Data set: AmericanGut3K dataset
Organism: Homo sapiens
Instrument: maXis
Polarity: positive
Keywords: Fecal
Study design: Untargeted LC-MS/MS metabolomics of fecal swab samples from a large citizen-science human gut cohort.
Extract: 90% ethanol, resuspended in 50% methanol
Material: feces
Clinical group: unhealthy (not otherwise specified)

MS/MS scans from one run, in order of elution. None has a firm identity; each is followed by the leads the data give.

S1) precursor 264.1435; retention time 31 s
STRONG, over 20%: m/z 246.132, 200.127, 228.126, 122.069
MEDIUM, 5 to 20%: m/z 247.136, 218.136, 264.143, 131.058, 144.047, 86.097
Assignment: C11H22NO6+; most likely C11H21NO6 as [M+H]+. No structure assigned. A better scan would help confirm this. Confidence 0.92.
Structure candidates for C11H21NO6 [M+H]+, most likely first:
  17% CC(C)CC(NCC(=O)C(O)C(O)CO)C(=O)O
  5% CC(C)CC(NCC1(O)OCC(O)C1O)C(=O)O (in silico)
  78% none of these
Assigned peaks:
  200.127 = C10H18NO3+ (CH2O2 + H2O lost)
  246.132 = C11H20NO5+ (H2O lost)
  264.143 = precursor

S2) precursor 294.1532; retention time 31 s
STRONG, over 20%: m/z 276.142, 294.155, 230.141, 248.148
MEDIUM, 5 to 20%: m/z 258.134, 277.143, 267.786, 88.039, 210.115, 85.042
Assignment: Tentative composition C12H24NO7+. Confidence 0.55.
Assigned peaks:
  88.039 = C3H6NO2+
  248.148 = C11H22NO5+ (CH2O2 lost)
  258.134 = C12H20NO5+ (2 H2O lost)
  276.142 = C12H22NO6+ (H2O lost)
  294.155 = precursor

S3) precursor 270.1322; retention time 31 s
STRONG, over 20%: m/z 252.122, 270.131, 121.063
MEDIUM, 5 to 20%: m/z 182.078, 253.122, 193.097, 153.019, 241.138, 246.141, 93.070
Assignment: C13H20NO5+; most likely C13H19NO5 as [M+H]+. No structure assigned. A better scan would help confirm this. Confidence 0.84.
Assigned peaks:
  93.070 = C7H9+
  153.019 = C7H5O4+
  252.122 = C13H18NO4+ (H2O lost)
  270.131 = precursor

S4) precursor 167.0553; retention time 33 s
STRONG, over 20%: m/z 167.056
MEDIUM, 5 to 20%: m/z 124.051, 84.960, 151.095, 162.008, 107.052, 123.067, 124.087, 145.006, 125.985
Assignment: Tentative composition C6H7N4O2+. A better scan would help confirm this.

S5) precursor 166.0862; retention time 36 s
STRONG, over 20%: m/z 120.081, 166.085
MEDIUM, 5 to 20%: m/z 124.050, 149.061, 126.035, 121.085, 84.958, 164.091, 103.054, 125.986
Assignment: C9H12NO2+; most likely C9H11NO2 as [M+H]+. No structure assigned. Confidence 0.89.
Structure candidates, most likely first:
  17% Phenylalanine, NC(Cc1ccccc1)C(=O)O as [M+H]+
  12% Cinnamic acid, O=C(O)C=Cc1ccccc1 as [M+NH4]+
  71% none of these
Assigned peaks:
  103.054 = C8H7+ (CH5NO2 lost)
  120.081 = C8H10N+ (CH2O2 lost)
  166.085 = precursor

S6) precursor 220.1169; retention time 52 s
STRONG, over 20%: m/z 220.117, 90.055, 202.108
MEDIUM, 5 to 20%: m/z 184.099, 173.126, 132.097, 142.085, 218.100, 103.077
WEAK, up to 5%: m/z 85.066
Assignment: Composition C9H18NO5+; not identified further. A better scan would help confirm this.

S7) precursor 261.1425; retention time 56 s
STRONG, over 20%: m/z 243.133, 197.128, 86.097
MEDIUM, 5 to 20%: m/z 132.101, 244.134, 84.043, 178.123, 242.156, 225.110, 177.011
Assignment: C11H21N2O5+; most likely C11H20N2O5 as [M+H]+. No structure assigned. A better scan would help confirm this. Confidence 0.88.
Structure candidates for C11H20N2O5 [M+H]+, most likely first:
  26% gamma-Glutamylleucine, CC(C)CC(NC(=O)CCC(N)C(=O)O)C(=O)O
  6% Glu-Leu, CC(C)CC(NC(=O)C(N)CCC(=O)O)C(=O)O
  3% gamma-Glu-Ile, CCC(C)C(NC(=O)CCC(N)C(=O)O)C(=O)O
  65% none of these
Assigned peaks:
  84.043 = C4H6NO+
  86.097 = C5H12N+
  132.101 = C6H14NO2+
  197.128 = C10H17N2O2+ (CH2O2 + H2O lost)
  243.133 = C11H19N2O4+ (H2O lost)

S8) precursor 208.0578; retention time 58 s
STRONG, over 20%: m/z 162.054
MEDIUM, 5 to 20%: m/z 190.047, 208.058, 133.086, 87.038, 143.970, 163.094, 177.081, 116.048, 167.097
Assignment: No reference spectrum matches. Formula: undetermined. Neutral losses: H2O to 190.047.

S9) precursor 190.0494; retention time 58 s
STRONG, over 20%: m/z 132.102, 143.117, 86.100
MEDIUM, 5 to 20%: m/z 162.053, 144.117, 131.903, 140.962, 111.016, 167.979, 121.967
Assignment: Tentative composition C10H8NO3+. A better scan would help confirm this. Some main peaks are unassigned, so the spectrum may be mixed.

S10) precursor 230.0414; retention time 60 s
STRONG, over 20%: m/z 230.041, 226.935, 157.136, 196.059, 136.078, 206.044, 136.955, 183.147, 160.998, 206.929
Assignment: Tentative composition C10H9NNaO4+. Another ion of the same compound would help confirm this. Some main peaks are unassigned, so the spectrum may be mixed.

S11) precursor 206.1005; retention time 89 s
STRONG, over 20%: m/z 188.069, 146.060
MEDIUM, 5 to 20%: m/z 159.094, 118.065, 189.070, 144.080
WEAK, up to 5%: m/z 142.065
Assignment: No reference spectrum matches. Formula: undetermined. Small ions: 144.080 C10H10N+, 118.065 C8H8N+.

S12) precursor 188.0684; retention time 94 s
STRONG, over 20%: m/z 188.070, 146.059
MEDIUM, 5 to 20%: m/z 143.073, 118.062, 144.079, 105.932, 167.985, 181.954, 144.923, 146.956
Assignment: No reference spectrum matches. Formula: undetermined. Neutral losses: C2H2O to 146.059, CO2 to 144.079.

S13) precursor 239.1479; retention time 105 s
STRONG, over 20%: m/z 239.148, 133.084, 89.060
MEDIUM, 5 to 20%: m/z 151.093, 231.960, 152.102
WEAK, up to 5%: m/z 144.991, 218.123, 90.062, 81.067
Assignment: Composition C10H23O6+; not identified further. A better scan would help confirm this.

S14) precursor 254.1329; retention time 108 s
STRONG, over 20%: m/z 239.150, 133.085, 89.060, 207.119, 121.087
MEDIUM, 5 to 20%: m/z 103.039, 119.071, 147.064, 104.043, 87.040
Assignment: Likely magnesium adduct ion: MgC8H21N3O3Na+. Confidence 0.52.

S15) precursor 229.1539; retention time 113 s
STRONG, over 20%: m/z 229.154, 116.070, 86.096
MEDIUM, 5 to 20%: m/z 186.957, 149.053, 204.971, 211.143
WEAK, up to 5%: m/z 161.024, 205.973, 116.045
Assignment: Tentative composition C11H21N2O3+. Confidence 0.79.
Structure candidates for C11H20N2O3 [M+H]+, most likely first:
  10% Leucylproline, CC(C)CC(N)C(=O)N1CCCC1C(=O)O
  5% H-Ile-Pro-OH, CCC(C)C(N)C(=O)N1CCCC1C(=O)O
  85% none of these
Assigned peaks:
  86.096 = C5H12N+
  116.070 = C5H10NO2+
  211.143 = C11H19N2O2+ (H2O lost)
  229.154 = precursor
